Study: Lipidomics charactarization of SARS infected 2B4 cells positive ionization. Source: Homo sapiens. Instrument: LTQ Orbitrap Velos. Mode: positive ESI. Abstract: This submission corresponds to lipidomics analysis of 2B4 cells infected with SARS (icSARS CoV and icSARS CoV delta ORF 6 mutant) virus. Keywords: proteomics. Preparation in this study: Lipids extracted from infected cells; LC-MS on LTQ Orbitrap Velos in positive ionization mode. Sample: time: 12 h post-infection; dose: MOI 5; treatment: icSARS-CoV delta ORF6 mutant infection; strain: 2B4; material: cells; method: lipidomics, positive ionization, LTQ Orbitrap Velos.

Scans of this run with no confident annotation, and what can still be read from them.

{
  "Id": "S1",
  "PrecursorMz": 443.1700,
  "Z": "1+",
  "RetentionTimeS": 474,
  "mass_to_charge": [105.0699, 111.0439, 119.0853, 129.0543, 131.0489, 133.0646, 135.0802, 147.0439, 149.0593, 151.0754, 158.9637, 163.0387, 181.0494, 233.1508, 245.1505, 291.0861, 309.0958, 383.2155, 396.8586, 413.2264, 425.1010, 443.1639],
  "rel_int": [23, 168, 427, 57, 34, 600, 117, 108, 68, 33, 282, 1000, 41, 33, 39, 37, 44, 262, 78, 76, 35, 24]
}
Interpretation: Fragments with one fitting formula: 119.0853 C9H11+, 111.0439 C6H7O2+. Formula: undetermined. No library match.

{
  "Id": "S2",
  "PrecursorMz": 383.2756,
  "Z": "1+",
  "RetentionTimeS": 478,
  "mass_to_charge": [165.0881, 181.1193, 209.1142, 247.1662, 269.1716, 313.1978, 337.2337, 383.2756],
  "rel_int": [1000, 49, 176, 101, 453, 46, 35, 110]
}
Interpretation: Formula candidates: C20H40NaO5+ 0.12. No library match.

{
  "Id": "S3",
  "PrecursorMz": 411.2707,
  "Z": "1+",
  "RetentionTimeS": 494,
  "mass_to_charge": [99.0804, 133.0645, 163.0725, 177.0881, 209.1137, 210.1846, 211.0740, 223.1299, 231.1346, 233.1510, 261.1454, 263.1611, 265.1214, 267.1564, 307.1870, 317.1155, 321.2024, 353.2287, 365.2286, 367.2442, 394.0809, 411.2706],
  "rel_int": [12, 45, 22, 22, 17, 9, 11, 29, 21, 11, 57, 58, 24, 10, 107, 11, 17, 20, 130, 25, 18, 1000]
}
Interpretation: Precursor loses C2H6O to 365.2286. Fragments with one fitting formula: 99.0804 C6H11O+. Formula: undetermined. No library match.

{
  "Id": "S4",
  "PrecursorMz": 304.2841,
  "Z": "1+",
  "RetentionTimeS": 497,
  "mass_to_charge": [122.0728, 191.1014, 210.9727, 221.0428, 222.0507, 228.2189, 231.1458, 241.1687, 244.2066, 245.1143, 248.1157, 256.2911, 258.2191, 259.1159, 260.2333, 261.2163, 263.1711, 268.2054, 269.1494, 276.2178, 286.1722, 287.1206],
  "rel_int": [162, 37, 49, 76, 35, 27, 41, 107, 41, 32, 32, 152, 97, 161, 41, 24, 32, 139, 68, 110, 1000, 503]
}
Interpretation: The ion is C17H38NO3+. This scan alone may not settle the call. Much of the strong signal is not assigned to this ion.

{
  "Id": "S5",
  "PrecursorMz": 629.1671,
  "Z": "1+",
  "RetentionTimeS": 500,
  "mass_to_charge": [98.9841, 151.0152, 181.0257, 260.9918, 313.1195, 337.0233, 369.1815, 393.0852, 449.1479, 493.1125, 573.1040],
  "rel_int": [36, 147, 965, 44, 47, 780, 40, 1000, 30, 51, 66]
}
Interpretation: Formula candidates: C20H38O20P+ 0.68; C25H34NaO17+ 0.30. The first would be C20H37O20P as [M+H]+. Under C20H38O20P+: fragment formulas: 573.1040 C16H30O20P+, 493.1125 C19H26O13P+, 393.0852 C11H21O15+, 337.0233 C7H13O15+, 313.1195 C15H22O5P+, 181.0257 C5H10O5P+, 151.0152 C4H8O4P+. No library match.

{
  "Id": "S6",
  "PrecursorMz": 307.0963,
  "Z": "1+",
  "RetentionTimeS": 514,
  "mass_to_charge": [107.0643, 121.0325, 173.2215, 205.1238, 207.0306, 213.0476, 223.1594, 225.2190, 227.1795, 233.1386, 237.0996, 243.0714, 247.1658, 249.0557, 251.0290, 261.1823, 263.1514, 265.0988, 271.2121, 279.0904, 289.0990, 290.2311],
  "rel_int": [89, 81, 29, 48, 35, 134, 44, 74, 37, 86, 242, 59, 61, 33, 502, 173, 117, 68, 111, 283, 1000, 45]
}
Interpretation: The ion is C19H15O4+. This scan alone may not settle the call. Much of the strong signal is not assigned to this ion.

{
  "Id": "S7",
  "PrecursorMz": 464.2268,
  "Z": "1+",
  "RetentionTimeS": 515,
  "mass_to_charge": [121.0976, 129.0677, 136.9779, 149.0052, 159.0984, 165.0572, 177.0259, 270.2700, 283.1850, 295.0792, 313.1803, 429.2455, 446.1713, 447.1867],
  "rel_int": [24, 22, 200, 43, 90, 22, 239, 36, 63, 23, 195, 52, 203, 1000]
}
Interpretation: Best ion formula, uncertain: C24H34NO8+.

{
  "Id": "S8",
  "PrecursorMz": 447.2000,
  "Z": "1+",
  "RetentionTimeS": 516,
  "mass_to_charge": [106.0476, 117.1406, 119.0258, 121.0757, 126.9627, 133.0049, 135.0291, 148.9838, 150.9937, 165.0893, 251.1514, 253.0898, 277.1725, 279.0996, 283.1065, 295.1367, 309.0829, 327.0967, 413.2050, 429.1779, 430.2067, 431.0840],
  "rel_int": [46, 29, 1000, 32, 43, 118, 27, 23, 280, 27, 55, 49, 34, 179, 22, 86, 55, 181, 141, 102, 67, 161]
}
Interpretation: The ion is C24H31O8+. This scan alone may not settle the call. Much of the strong signal is not assigned to this ion.

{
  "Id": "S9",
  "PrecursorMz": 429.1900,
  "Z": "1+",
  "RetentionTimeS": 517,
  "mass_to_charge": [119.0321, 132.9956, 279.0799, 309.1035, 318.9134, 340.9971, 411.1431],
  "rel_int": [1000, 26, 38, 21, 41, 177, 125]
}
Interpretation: The ion is C24H29O7+. This ion alone may not settle the call. Much of the strong signal is not assigned to this ion.

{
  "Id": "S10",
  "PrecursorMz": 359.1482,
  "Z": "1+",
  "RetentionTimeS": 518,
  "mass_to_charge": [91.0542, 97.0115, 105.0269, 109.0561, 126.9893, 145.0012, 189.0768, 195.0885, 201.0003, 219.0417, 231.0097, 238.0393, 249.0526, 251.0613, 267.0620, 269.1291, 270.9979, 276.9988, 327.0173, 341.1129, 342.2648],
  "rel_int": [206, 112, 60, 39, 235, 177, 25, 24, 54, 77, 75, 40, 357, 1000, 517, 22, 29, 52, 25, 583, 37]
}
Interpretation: The ion is C20H23O6+. This scan alone may not settle the call. Much of the strong signal is not assigned to this ion.

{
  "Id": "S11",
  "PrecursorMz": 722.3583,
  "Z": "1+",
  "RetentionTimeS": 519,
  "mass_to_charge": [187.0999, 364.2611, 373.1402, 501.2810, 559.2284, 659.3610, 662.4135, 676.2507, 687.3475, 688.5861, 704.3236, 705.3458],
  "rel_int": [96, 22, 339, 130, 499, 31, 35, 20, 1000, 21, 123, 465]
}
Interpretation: Best ion formula, uncertain: C33H56NO16+. This scan alone may not settle the call.
Peak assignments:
- 559.2284 = C25H37NO13+•
- 687.3475 = C33H53NO14+•
- 704.3236 = C33H52O16+•

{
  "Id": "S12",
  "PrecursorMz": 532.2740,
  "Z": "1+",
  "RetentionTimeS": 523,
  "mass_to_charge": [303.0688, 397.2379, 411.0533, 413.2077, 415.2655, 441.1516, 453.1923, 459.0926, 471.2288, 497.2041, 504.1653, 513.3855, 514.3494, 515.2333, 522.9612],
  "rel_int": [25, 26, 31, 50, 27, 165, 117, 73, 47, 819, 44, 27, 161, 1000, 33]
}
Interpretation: Best ion formula, uncertain: C25H42NO11+. This ion alone may not settle the call. Much of the strong signal is not assigned to this ion.

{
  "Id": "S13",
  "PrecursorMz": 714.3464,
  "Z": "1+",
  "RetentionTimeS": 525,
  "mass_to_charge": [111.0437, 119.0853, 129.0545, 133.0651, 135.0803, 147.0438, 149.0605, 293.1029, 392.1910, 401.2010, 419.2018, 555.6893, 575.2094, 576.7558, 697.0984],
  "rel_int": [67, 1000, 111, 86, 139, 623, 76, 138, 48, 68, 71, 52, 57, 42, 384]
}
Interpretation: Fragments with one fitting formula: 135.0803 C9H11O+, 129.0545 C6H9O3+, 119.0853 C9H11+. Formula: undetermined. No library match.

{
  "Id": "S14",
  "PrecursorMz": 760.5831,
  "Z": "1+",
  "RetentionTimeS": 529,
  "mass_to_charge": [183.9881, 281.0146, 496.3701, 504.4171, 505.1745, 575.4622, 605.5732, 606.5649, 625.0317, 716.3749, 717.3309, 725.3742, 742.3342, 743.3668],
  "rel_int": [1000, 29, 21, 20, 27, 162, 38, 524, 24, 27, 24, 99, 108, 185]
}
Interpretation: The ion is C42H83NO8P+. This scan alone may not settle the call.

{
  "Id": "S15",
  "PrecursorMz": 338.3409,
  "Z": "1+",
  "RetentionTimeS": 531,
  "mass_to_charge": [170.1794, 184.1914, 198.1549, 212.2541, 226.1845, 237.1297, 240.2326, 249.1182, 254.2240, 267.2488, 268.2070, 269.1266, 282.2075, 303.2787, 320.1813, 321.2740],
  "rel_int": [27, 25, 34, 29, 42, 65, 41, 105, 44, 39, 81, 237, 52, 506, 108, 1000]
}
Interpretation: The ion is C22H44NO+. This scan alone may not settle the call. Much of the strong signal is not assigned to this ion.

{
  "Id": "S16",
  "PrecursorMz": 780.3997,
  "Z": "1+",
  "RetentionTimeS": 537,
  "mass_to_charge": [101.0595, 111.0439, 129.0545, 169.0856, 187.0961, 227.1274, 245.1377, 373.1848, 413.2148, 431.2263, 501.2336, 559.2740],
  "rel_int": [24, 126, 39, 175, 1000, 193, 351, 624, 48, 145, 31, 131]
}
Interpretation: Ion C36H62NO17+, likely [M+NH4]+ of C36H58O17; structure open.
Peak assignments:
- 111.0439 = C6H7O2+
- 169.0856 = C9H13O3+
- 187.0961 = C9H15O4+
- 227.1274 = C12H19O4+
- 245.1377 = C12H21O5+
- 373.1848 = C18H29O8+
- 413.2148 = C21H33O8+
- 431.2263 = C21H35O9+
- 559.2740 = C27H43O12+

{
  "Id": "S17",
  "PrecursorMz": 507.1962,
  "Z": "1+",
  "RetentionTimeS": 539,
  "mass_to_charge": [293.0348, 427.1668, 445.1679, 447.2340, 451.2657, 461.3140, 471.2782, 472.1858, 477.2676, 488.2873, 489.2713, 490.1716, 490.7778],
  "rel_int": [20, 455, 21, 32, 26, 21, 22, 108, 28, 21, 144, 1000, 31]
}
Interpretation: Precursor loses NH3 to 490.1716. Formula candidates: C25H35N2O5S2+ 0.31. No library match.

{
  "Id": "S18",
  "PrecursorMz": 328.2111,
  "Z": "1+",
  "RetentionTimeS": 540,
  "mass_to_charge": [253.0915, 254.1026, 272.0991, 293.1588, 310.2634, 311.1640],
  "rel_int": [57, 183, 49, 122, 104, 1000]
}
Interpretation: Best ion formula, uncertain: C17H30NO5+. This scan alone may not settle the call. Much of the strong signal is not assigned to this ion.

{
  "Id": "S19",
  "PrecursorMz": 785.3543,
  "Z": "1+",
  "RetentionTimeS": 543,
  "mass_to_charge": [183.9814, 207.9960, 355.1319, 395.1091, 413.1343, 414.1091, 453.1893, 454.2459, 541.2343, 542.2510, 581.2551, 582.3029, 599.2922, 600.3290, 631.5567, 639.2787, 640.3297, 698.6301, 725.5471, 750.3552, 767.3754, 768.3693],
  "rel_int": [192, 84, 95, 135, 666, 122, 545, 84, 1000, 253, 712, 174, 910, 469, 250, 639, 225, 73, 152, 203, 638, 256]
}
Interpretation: Ion C36H58NaO17+, likely [M+Na]+ of C36H58O17; structure open. Class: Carboxylic acids and derivatives. This scan alone may not settle the call.
Peak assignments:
- 541.2343 = C19H41O17+
- 581.2551 = C27H42NaO12+
- 599.2922 = C26H47O15+

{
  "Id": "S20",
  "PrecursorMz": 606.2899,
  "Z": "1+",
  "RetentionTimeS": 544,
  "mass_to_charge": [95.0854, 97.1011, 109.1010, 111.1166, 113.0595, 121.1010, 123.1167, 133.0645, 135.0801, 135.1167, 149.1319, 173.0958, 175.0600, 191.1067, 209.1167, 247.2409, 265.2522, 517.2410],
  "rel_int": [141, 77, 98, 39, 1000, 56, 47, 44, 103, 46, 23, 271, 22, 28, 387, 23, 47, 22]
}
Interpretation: Ion C31H44NO11+, likely [M+NH4]+ of C31H40O11; structure open. Class: Benzene and substituted derivatives.
Peak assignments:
- 95.0854 = C7H11+
- 97.1011 = C7H13+
- 109.1010 = C8H13+
- 113.0595 = C6H9O2+
- 121.1010 = C9H13+
- 123.1167 = C9H15+
- 133.0645 = C9H9O+
- 135.0801 = C9H11O+
- 135.1167 = C10H15+
- 173.0958 = C12H13O+
- 209.1167 = C12H17O3+
- 265.2522 = C18H33O+

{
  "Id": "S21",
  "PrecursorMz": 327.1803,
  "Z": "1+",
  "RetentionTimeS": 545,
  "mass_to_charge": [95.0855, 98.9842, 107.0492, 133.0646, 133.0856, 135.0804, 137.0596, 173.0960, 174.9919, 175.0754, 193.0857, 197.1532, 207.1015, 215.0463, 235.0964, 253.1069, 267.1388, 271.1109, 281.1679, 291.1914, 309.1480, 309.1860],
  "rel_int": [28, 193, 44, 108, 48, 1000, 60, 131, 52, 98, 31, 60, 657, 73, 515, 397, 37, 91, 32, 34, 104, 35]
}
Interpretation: Best ion formula, uncertain: C17H27O6+. This scan alone may not settle the call.
Peak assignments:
- 107.0492 = C7H7O+
- 133.0646 = C9H9O+
- 133.0856 = C6H13O3+
- 135.0804 = C9H11O+
- 137.0596 = C8H9O2+
- 173.0960 = C12H13O+
- 175.0754 = C11H11O2+
- 197.1532 = C12H21O2+
- 207.1015 = C12H15O3+
- 253.1069 = C13H17O5+

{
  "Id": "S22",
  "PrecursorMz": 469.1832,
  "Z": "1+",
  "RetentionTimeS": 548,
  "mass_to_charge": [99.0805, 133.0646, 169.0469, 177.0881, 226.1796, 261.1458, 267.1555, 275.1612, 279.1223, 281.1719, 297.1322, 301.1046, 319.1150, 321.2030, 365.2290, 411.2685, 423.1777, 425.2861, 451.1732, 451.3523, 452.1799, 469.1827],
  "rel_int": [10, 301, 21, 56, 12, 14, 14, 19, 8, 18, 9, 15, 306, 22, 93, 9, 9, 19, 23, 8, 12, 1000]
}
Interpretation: Best ion formula, uncertain: C24H30NaO8+. This scan alone may not settle the call.
Peak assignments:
- 133.0646 = C9H9O+
- 169.0469 = C6H10NaO4+
- 177.0881 = C9H14NaO2+
- 261.1458 = C14H22NaO3+
- 267.1555 = C13H24NaO4+
- 275.1612 = C15H24NaO3+
- 301.1046 = C15H18NaO5+
- 319.1150 = C15H20NaO6+
- 451.1732 = C24H28NaO7+
- 469.1827 = precursor
